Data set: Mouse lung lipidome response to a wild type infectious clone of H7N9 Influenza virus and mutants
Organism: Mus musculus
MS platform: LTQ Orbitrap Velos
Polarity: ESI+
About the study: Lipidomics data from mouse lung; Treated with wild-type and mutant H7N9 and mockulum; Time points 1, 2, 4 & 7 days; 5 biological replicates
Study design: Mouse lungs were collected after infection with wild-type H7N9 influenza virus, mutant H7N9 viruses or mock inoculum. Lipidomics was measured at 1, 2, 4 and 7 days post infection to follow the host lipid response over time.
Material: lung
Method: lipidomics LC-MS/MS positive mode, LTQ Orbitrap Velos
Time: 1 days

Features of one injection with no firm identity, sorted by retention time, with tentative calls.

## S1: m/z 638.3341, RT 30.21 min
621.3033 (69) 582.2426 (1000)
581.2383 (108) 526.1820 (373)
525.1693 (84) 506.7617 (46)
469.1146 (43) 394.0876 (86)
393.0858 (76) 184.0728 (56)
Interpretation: Ion formula probably C33H54NO7P2+. This ion alone may not settle the call. Some main peaks are unassigned, so the spectrum may be mixed.

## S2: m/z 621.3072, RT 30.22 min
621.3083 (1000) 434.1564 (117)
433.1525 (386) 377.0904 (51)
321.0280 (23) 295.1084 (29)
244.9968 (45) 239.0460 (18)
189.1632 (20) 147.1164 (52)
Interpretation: Likely formula C33H50O7P2 ([M+H]+, ion C33H51O7P2+). Class: Benzene and substituted derivatives. A better scan would help confirm this.
Ranked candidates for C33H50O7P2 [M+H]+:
- CC(C)(C)c1ccc(OP2OCC3(CO2)COP(=O)(Oc2ccc(C(C)(C)C)cc2C(C)(C)C)OC3)c(C(C)(C)C)c1, p=0.29
- CC(C)(C)c1ccc(OP2(=O)OCC3(CO2)COP(=O)(c2ccc(C(C)(C)C)cc2C(C)(C)C)OC3)c(C(C)(C)C)c1 (in silico), p=0.03
- not listed, p=0.68

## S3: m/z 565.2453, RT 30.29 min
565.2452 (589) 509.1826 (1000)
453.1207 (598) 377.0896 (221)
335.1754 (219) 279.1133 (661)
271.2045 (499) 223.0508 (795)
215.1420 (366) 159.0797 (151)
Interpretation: Precursor loses C4H8 to 509.1826. Ion formula probably C29H43O7P2+.

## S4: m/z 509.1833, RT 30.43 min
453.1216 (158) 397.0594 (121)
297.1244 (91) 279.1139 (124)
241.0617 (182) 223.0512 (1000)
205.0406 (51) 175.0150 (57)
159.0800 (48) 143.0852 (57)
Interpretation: Reads as metal adduct ion.

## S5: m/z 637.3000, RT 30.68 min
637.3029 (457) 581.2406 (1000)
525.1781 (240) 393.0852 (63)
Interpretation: Precursor loses C4H8 to 581.2406. Formula candidates: C29H49O15+ (score 0.39, explains 100%); C33H49O10S+ (score 0.08, explains 100%).

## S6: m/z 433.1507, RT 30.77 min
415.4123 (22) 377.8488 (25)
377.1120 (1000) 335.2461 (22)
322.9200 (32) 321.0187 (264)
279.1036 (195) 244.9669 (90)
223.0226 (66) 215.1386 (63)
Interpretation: Formula candidates: C21H26N2O6P+ (score 0.12, explains 51%).

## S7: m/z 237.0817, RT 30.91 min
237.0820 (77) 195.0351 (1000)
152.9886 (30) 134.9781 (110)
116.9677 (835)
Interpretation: Likely calcium adduct ion: CaC8H21O3S+.

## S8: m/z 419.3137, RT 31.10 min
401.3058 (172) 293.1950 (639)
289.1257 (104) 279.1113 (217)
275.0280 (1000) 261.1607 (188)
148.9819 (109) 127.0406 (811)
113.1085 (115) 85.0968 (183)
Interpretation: Ion formula probably C26H43O4+. Some main peaks are unassigned, so the spectrum may be mixed.

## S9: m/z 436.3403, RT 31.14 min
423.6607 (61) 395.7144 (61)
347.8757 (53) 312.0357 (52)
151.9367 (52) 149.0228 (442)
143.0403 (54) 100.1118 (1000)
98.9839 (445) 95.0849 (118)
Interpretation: Ion formula probably C26H46NO4+. This ion alone may not settle the call.

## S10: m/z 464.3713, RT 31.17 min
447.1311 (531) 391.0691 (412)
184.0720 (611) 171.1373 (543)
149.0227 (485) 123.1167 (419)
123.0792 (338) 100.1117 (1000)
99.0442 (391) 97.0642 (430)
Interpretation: By mass alone: 123.1167 C9H15+, 100.1117 C6H14N+, 99.0442 C5H7O2+.

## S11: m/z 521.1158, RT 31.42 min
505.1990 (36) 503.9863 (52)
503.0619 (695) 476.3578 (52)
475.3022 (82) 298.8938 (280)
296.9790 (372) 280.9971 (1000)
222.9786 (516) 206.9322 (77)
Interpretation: Ion formula probably C26H26BrN4O3+. A better scan would help confirm this. Some main peaks are unassigned, so the spectrum may be mixed.

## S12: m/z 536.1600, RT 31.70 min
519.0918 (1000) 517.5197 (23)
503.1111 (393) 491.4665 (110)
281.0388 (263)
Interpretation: Reads as siloxane background ion. A better scan would help confirm this.

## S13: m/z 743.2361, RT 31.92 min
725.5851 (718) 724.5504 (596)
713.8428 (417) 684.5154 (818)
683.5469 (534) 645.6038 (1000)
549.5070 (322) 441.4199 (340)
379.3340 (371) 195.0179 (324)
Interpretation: Ion formula probably C33H43O19+. Some main peaks are unassigned, so the spectrum may be mixed.

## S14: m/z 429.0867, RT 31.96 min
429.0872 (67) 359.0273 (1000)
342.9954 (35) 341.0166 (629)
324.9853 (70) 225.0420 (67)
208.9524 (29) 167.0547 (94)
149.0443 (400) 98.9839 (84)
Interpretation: Reads as siloxane background ion.

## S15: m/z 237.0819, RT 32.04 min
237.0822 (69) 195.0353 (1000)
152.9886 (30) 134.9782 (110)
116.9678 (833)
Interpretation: Likely calcium adduct ion: CaC8H21O3S+.

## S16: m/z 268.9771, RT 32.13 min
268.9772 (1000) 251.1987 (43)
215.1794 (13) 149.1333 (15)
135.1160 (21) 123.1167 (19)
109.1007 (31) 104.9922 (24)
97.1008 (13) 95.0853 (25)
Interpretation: No confident match or formula.

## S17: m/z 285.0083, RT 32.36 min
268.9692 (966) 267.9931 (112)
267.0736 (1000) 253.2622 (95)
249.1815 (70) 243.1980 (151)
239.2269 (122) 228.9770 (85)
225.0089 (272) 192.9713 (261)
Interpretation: Reads as inorganic or metal-containing ion. A better scan would help confirm this.

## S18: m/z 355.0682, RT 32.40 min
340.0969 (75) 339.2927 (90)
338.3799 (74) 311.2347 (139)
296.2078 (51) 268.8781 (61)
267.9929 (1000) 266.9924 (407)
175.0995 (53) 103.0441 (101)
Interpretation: Reads as siloxane background ion. A better scan would help confirm this.

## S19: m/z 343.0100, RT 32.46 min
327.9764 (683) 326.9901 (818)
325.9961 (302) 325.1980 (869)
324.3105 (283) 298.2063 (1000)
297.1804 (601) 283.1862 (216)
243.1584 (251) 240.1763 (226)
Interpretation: Reads as inorganic or metal-containing ion. A better scan would help confirm this.

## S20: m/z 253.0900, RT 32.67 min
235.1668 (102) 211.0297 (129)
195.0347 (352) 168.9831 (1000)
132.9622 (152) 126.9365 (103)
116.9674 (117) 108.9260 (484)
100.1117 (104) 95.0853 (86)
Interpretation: By mass alone: 95.0853 C7H11+.

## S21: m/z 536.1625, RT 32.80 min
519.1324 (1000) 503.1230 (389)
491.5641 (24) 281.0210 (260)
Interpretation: Reads as siloxane background ion. A better scan would help confirm this.

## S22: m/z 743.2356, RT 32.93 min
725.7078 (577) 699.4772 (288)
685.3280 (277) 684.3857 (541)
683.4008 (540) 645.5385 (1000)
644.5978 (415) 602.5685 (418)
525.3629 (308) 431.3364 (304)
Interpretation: Ion formula probably C33H43O19+. Some main peaks are unassigned, so the spectrum may be mixed.

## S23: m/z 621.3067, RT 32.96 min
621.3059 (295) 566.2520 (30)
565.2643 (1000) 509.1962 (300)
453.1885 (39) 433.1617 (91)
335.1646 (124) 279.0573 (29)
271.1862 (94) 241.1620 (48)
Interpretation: Ion formula C33H51O7P2+; adduct and structure open. A better scan would help confirm this.

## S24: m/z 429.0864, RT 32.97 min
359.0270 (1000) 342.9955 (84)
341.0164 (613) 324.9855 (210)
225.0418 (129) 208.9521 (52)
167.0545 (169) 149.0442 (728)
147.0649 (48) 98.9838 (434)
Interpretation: Reads as siloxane background ion.

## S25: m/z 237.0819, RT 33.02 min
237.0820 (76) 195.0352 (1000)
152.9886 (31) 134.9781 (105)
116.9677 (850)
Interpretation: Likely calcium adduct ion: CaC8H21O3S+.

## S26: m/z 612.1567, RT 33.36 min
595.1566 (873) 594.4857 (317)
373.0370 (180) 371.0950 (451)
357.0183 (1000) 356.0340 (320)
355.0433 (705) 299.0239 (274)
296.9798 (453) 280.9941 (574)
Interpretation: Reads as siloxane background ion. A better scan would help confirm this.

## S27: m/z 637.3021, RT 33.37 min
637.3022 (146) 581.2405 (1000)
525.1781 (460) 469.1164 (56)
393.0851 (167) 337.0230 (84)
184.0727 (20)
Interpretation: Precursor loses C4H8 to 581.2405. Formula candidates: C29H49O15+ (score 0.80, explains 96%). If right, neutral C29H48O15, [M+H]+.

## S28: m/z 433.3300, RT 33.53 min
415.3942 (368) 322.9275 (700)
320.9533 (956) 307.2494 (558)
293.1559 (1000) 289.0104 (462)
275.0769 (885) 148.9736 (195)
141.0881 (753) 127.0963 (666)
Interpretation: Ion formula probably C27H45O4+. A better scan would help confirm this. Some main peaks are unassigned, so the spectrum may be mixed.

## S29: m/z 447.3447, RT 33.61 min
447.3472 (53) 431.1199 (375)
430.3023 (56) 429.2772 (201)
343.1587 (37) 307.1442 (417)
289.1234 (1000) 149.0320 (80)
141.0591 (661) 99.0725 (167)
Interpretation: Ion formula probably C28H47O4+. A better scan would help confirm this. Some main peaks are unassigned, so the spectrum may be mixed.

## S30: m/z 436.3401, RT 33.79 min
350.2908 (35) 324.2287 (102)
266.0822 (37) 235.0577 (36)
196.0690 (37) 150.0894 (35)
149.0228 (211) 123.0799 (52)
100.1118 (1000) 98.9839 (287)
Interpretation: By mass alone: 100.1118 C6H14N+. Formula candidates: C26H46NO4+ (score 0.46, explains 57%).

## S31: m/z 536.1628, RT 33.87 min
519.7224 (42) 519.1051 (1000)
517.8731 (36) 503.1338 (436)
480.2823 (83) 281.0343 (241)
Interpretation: Reads as siloxane background ion. A better scan would help confirm this.

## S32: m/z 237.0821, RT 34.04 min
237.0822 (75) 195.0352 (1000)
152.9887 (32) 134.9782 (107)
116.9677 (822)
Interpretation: Likely calcium adduct ion: CaC8H21O3S+.

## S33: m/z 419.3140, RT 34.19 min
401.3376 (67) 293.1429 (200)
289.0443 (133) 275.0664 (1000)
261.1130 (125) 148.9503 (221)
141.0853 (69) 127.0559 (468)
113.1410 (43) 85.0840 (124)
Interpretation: Ion formula probably C26H43O4+. A better scan would help confirm this. Some main peaks are unassigned, so the spectrum may be mixed.

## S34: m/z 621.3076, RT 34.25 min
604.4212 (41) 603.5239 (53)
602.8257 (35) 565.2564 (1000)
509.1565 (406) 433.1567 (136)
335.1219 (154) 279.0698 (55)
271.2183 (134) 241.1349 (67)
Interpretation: Ion formula C33H51O7P2+; adduct and structure open. A better scan would help confirm this. Some main peaks are unassigned, so the spectrum may be mixed.
